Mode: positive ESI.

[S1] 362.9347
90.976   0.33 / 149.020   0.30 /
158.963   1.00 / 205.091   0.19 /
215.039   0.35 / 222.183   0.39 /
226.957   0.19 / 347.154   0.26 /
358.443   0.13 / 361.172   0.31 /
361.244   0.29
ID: Reads as inorganic or metal-containing ion. This scan alone may not settle the call. Confidence 0.78. Observed at 9.5 min.

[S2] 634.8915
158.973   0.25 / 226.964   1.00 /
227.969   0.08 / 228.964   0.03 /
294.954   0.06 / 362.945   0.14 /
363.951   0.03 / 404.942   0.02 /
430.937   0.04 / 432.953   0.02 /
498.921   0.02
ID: Reads as inorganic or metal-containing ion. Confidence 0.80. Observed at 11.8 min.

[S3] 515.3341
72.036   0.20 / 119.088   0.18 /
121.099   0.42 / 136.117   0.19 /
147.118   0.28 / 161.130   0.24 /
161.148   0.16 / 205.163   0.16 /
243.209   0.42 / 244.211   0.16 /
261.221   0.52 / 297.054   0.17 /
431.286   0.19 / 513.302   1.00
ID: Ion formula probably C29H48NaO6+. Some main peaks are unassigned, so the spectrum may be mixed. Observed at 6.1 min.

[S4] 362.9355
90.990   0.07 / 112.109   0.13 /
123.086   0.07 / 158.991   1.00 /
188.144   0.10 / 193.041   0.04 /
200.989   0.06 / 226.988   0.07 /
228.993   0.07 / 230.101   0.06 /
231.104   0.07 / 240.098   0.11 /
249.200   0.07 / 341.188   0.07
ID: Reads as inorganic or metal-containing ion. This scan alone may not settle the call. Confidence 0.69. Observed at 12.3 min.

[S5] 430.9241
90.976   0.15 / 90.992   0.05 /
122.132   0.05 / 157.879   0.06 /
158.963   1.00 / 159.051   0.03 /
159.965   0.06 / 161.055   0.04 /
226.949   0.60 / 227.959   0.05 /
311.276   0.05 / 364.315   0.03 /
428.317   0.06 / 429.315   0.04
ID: Reads as inorganic or metal-containing ion. Confidence 0.80. Observed at 11.5 min.

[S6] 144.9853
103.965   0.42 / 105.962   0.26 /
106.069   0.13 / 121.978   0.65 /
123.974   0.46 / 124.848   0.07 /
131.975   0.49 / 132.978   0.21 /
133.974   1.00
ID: Reads as inorganic or metal-containing ion. This scan alone may not settle the call. Confidence 0.59. Observed at 11.2 min.

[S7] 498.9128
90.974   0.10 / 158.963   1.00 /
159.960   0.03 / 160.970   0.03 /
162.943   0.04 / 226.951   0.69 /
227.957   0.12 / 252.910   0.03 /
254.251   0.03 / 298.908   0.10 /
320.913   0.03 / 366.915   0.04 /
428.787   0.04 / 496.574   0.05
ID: Reads as inorganic or metal-containing ion. Confidence 0.80. Observed at 11.5 min.

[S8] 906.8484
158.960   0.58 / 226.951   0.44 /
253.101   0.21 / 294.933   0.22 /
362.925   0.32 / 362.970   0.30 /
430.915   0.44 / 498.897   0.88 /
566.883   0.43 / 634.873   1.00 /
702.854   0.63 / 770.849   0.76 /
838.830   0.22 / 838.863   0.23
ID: Ion formula probably C57H112NO6+. Some main peaks are unassigned, so the spectrum may be mixed. Observed at 9.8 min.

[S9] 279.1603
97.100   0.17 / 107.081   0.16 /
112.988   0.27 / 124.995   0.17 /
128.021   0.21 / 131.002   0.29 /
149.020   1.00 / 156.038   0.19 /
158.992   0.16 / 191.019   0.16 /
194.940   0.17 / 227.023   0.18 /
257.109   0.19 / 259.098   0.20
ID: Ion formula probably C16H23O4+. This scan alone may not settle the call. Some main peaks are unassigned, so the spectrum may be mixed. Observed at 6.8 min.

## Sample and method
Study organism: Scleractinia
Mass spectrometer: maXis
Preparation in this study: Scrapings from ARMS units extracted and analysed by LC-MS/MS on a Bruker maXis qTOF.
Method: maXis qTOF LC-MS
Setting: coral reef with pH gradient, Papua New Guinea
Material: ARMS unit scrapings
Study: Papua New Guinea pH gradient ARMS
Accession: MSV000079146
